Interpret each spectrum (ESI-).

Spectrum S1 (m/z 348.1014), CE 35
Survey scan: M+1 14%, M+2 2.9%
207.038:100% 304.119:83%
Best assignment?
Tentatively Ampicillin, CC1(C)SC2C(NC(=O)C(N)c3ccccc3)C(=O)N2C1C(=O)O or a related isomer (C16H19N3O4S, [M-H]-). A better scan would help confirm this. tR 2953 s.
Ranked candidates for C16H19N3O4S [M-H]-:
  Ampicillin, CC1(C)SC2C(NC(=O)C(N)c3ccccc3)C(=O)N2C1C(=O)O 0.68
  Penicillin T, CC1(C)SC2C(NC(=O)Cc3ccc(N)cc3)C(=O)N2C1C(=O)O 0.03
  not listed 0.29

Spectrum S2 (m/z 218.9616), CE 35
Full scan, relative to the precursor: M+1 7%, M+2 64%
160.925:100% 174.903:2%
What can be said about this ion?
The ion is C8H5Cl2O3-. A better scan would help confirm this. Much of the strong signal is not assigned to this ion. tR 2956 s.

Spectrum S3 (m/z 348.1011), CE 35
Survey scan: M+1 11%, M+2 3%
207.050:100%(C11H11O2S-) 304.051:81%
Best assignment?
Tentatively Ampicillin, CC1(C)SC2C(NC(=O)C(N)c3ccccc3)C(=O)N2C1C(=O)O or a related isomer (C16H19N3O4S, [M-H]-). A better scan would help confirm this. tR 2952 s.
Ranked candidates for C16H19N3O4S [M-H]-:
  Ampicillin, CC1(C)SC2C(NC(=O)C(N)c3ccccc3)C(=O)N2C1C(=O)O 0.68
  Penicillin T, CC1(C)SC2C(NC(=O)Cc3ccc(N)cc3)C(=O)N2C1C(=O)O 0.03
  not listed 0.29

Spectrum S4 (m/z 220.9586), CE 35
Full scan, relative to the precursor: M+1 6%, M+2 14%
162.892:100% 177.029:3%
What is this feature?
Tentative composition C8H5Cl2O3-. What was isolated is the M+2 isotope of that ion. tR 2955 s.

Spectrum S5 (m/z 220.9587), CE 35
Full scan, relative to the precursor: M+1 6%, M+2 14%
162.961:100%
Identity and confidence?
The ion is C8H5Cl2O3-. What was isolated is the M+2 isotope of that ion. tR 2957 s.

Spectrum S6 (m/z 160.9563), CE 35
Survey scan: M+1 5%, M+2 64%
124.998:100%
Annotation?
The ion is C6H3Cl2O-. Possibly formed in the source. Much of the strong signal is not assigned to this ion. tR 2953 s.

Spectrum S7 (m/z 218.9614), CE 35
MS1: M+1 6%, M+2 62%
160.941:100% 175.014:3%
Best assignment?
The ion is C8H5Cl2O3-. A better scan would help confirm this. Much of the strong signal is not assigned to this ion. tR 2949 s.

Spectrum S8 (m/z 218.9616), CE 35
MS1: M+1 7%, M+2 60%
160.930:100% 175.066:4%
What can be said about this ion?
The ion is C8H5Cl2O3-. A better scan would help confirm this. Much of the strong signal is not assigned to this ion. tR 2953 s.

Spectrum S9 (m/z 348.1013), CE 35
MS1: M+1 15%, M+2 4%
207.043:100% 304.128:82%(C15H18N3O4- (loss of CS))
Best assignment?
Tentatively Ampicillin, CC1(C)SC2C(NC(=O)C(N)c3ccccc3)C(=O)N2C1C(=O)O or a related isomer (C16H19N3O4S, [M-H]-). A better scan would help confirm this. tR 2955 s.
Ranked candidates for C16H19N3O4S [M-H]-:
  Ampicillin, CC1(C)SC2C(NC(=O)C(N)c3ccccc3)C(=O)N2C1C(=O)O 0.68
  Penicillin T, CC1(C)SC2C(NC(=O)Cc3ccc(N)cc3)C(=O)N2C1C(=O)O 0.03
  not listed 0.29

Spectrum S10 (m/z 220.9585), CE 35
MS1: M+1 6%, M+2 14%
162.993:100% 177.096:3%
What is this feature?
Tentative composition C8H5Cl2O3-. What was isolated is the M+2 isotope of that ion. tR 2952 s.

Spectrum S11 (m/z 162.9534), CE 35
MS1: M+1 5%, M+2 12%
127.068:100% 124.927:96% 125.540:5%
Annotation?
Reads as inorganic or metal-containing ion. A better scan would help confirm this. tR 2957 s.

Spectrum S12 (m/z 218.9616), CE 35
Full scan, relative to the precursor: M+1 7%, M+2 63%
160.956:100%(C6H3Cl2O- (loss of C2H2O2)) 175.012:2%
What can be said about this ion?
The ion is C8H5Cl2O3-. Likely class: Benzene and substituted derivatives. tR 2954 s.

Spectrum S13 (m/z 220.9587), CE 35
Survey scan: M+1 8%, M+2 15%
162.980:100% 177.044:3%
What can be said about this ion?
Tentative composition C8H5Cl2O3-. What was isolated is the M+2 isotope of that ion. tR 2954 s.

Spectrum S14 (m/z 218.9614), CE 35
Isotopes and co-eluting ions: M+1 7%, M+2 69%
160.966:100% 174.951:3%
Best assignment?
The ion is C8H5Cl2O3-. A better scan would help confirm this. Much of the strong signal is not assigned to this ion. tR 2951 s.

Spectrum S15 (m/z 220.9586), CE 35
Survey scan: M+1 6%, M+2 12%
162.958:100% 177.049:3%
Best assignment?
The ion is C8H5Cl2O3-. What was isolated is the M+2 isotope of that ion. tR 2950 s.

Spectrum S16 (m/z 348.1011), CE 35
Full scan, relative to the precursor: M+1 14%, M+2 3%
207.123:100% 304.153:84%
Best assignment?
Tentative composition C16H18N3O4S-. A better scan would help confirm this. Much of the strong signal is not assigned to this ion. tR 2950 s.

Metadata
Listed for the study as a whole: Jatropha curcas, blank sample
MS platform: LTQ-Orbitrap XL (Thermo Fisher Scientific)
Sample metadata: isolate: KDRI2022_SE15_JC0002; organism: Jatropha curcas; tissue: fruit; dev stage: stage 2
Data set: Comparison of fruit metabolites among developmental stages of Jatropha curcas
